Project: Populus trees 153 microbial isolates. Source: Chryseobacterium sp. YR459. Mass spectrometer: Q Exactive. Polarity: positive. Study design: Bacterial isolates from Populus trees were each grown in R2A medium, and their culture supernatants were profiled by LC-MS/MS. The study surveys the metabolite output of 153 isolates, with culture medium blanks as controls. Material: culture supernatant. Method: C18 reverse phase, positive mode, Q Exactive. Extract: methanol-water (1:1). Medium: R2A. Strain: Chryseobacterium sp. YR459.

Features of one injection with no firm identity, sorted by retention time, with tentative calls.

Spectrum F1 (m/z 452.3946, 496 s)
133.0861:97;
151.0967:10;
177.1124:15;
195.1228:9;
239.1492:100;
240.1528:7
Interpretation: C24H54NO6+; most likely C24H50O6 as [M+NH4]+. No structure assigned. Class: Organooxygen compounds.
Possible structures for C24H50O6 [M+NH4]+ (probability): CCCCCCCCCCCCCCOCCOCCOCCOCCOCCO (0.30); CCCCCCCCCCCCC(C)OCCOCCOCCOCCOCCO (in silico) (0.05); something else (0.65)
Peaks: 151.0967 C6H15O4+; 195.1228 C8H19O5+; 239.1492 C10H23O6+

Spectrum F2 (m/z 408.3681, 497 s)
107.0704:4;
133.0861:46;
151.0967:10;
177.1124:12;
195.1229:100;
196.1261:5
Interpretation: [M+NH4]+ of C22H46O5; a weak lead is 2-[2-[2-(2-tetradecoxyethoxy)ethoxy]ethoxy]ethanol, CCCCCCCCCCCCCCOCCOCCOCCOCCO or something close to it. Class: Organooxygen compounds.
Possible structures for C22H46O5 [M+NH4]+ (probability): 2-[2-[2-(2-tetradecoxyethoxy)ethoxy]ethoxy]ethanol, CCCCCCCCCCCCCCOCCOCCOCCOCCO (0.69); something else (0.31)
Peaks: 107.0704 C4H11O3+; 151.0967 C6H15O4+; 195.1229 C8H19O5+

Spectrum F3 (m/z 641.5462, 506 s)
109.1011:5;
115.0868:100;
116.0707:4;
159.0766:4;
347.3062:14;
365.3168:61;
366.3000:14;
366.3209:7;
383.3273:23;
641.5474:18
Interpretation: C37H73N2O6+; most likely C37H72N2O6 as [M+H]+. No structure assigned. Class: Carboxylic acids and derivatives. This scan alone may not settle the call.
Peaks: 109.1011 C8H13+; 115.0868 C5H11N2O+; 116.0707 C5H10NO2+; 159.0766 C6H11N2O3+; 347.3062 C22H39N2O+; 365.3168 C22H41N2O2+; 366.3000 C22H40NO3+; 383.3273 C22H43N2O3+; 641.5474 precursor

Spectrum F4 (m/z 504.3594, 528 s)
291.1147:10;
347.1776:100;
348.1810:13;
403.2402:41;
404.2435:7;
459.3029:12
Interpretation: Neutral losses: C2H7N to 459.3029. Candidate ion formulas, none certain: C30H51NO3P+ (score 0.10, explains 73%). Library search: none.

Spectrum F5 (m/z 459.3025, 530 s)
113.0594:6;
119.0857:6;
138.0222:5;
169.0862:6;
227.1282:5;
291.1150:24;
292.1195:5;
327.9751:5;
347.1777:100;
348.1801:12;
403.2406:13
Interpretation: Best ion formula, uncertain: C28H44O3P+. Class: Benzene and substituted derivatives.
Possible structures for C28H43O3P [M+H]+ (probability): bis(2,4-ditert-butylphenyl) hydrogen phosphite, CC(C)(C)c1ccc(OP(O)Oc2ccc(C(C)(C)C)cc2C(C)(C)C)c(C(C)(C)C)c1 (0.45); something else (0.55)
Peaks: 119.0857 C9H11+; 291.1150 C16H20O3P+ (loss of C12H24); 347.1777 C20H28O3P+ (loss of C8H16); 403.2406 C24H36O3P+ (loss of C4H8)

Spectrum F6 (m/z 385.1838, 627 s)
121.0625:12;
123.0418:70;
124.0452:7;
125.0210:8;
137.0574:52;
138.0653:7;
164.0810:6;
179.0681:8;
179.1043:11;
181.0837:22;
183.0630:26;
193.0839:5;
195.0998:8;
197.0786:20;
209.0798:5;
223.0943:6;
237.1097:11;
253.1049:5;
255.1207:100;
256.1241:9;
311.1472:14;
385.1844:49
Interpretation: Best ion formula, uncertain: C17H30NaO8+.
Peaks: 121.0625 C6H10NaO+; 123.0418 C5H8NaO2+; 125.0210 C4H6NaO3+; 137.0574 C6H10NaO2+; 179.0681 C8H12NaO3+; 179.1043 C9H16NaO2+; 181.0837 C8H14NaO3+; 183.0630 C7H12NaO4+; 193.0839 C9H14NaO3+ (loss of C8H16O5); 195.0998 C9H16NaO3+ (loss of C8H14O5); 197.0786 C8H14NaO4+ (loss of C9H16O4); 223.0943 C10H16NaO4+ (loss of C7H14O4); 237.1097 C11H18NaO4+ (loss of C6H12O4); 253.1049 C11H18NaO5+ (loss of C6H12O3); 255.1207 C11H20NaO5+ (loss of C6H10O3); 311.1472 C14H24NaO6+ (loss of C3H6O2); 385.1844 precursor

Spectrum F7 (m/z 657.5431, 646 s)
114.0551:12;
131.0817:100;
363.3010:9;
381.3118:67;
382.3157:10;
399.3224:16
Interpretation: C37H73N2O7+; most likely C37H72N2O7 as [M+H]+. No structure assigned.
Peaks: 114.0551 C5H8NO2+; 131.0817 C5H11N2O2+; 381.3118 C22H41N2O3+; 399.3224 C22H43N2O4+

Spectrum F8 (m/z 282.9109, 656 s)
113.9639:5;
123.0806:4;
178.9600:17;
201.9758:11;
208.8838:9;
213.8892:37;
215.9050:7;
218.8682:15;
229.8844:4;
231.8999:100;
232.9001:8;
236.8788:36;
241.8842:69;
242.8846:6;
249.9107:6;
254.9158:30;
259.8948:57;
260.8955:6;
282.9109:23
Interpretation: Reads as inorganic or metal-containing ion.
